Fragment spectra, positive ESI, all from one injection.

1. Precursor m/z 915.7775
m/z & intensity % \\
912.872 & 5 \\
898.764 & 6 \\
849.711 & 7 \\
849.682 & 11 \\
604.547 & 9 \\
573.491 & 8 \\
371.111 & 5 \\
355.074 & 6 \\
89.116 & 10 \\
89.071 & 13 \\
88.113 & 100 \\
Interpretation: By mass alone: 89.071 C3H9N2O+, 88.113 C5H14N+. Formula: undetermined. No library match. Observed at 596 s.

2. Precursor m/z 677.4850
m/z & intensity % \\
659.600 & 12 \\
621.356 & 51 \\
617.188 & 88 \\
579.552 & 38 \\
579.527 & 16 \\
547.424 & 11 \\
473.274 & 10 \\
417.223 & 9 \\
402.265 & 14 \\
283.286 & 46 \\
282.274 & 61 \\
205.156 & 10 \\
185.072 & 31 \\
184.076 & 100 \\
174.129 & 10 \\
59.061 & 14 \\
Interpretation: Tentative composition C35H70N2O8P+. A better scan would help confirm this. Observed at 334 s.

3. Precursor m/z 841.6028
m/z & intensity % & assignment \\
783.571 & 100 &  \\
782.584 & 7 &  \\
754.440 & 9 &  \\
700.535 & 6 &  \\
656.561 & 80 & C42H74NO4+ (loss of C4H12NO5P) \\
655.564 & 25 &  \\
654.561 & 24 & C39H77NO4P+ (loss of C7H9NO5) \\
653.549 & 5 &  \\
652.539 & 19 &  \\
472.178 & 7 &  \\
184.074 & 13 & C5H15NO4P+ \\
Interpretation: Tentative composition C46H86N2O9P+. A better scan would help confirm this. Estimated probability 0.76. Observed at 360 s.

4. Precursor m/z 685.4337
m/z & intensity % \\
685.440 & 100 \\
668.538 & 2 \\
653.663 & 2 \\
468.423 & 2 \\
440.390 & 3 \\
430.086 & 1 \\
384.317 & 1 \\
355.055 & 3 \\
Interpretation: Tentative composition C42H63NaO4P+. Another ion of the same compound would help confirm this. Observed at 585 s.

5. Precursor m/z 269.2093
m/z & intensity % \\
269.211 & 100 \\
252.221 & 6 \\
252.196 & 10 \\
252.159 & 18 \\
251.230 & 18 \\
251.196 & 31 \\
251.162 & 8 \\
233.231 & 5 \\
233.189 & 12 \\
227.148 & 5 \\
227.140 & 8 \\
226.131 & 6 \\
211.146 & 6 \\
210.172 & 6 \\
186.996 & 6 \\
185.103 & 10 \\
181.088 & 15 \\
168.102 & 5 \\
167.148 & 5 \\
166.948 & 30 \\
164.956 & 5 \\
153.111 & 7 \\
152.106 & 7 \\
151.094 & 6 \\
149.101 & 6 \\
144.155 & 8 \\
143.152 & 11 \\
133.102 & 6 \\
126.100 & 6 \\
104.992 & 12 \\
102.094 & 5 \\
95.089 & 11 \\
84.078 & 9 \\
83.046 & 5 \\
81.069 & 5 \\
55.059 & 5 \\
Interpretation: Precursor loses HCl to 233.231. Formula: undetermined. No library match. Observed at 265 s.

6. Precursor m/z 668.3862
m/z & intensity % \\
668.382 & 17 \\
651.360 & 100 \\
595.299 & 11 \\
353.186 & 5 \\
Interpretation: Precursor loses NH3 to 651.360. Formula: undetermined. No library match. Observed at 222 s.

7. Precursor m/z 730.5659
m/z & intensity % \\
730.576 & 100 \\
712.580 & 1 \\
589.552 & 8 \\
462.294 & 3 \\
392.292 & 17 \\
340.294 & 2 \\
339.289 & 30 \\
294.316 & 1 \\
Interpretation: Likely the lipid PE O-36:3 (C41H78NO7P, [M+H]+). The selected precursor is its M+2 isotope peak. Estimated probability 0.72. Observed at 738 s.

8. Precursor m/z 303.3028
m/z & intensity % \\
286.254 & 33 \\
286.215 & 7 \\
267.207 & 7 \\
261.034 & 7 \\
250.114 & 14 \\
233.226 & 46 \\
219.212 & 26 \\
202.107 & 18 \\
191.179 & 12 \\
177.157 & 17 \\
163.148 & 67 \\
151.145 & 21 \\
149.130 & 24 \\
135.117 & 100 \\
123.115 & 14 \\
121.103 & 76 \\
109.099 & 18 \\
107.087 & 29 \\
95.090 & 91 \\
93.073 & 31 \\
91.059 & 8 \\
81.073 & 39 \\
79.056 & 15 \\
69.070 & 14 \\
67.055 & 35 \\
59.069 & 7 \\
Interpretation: By mass alone: 163.148 C12H19+, 135.117 C10H15+, 69.070 C5H9+, 67.055 C5H7+. Formula: undetermined. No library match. Observed at 272 s.

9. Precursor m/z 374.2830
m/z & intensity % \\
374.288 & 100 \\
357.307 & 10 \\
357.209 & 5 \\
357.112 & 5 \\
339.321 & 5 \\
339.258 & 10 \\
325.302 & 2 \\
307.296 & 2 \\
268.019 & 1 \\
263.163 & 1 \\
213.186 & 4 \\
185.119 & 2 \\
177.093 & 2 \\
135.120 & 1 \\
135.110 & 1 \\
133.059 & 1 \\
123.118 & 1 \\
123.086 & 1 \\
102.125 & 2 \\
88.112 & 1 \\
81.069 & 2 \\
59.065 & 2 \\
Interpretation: By mass alone: 123.118 C9H15+, 88.112 C5H14N+. Formula: undetermined. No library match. Observed at 231 s.

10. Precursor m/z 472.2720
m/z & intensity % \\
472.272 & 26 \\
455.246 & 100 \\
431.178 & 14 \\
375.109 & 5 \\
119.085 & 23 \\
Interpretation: Precursor loses NH3 to 455.246. By mass alone: 119.085 C9H11+. Formula: undetermined. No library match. Observed at 78 s.

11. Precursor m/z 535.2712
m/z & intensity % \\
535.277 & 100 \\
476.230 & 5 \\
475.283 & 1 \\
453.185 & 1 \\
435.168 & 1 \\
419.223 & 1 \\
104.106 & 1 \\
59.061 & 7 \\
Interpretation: By mass alone: 104.106 C5H14NO+, 59.061 C2H7N2+. Possible markers: 104.106 (choline). Formula: undetermined. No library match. Observed at 94 s.

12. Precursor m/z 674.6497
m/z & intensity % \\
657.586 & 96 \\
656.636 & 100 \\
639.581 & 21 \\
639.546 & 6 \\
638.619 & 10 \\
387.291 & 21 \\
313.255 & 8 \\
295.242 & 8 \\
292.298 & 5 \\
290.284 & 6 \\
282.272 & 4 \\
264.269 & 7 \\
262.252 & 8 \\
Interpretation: A weak lead: Cer 44:3;O2, C44H83NO3, [M+H]+. Observed at 515 s.

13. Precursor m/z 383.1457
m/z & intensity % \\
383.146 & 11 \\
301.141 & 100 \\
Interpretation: Formula candidates: C17H23N2O8+ (86% of fragment height). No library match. Observed at 747 s.

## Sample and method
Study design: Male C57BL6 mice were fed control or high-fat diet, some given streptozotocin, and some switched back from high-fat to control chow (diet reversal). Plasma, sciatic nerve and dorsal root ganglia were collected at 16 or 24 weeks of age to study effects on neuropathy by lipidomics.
Sample metadata: run type: pooled QC
Title: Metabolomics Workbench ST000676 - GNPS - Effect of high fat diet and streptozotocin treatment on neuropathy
Tags: Metabolomics Workbench, ST000676, MS analysis
MassIVE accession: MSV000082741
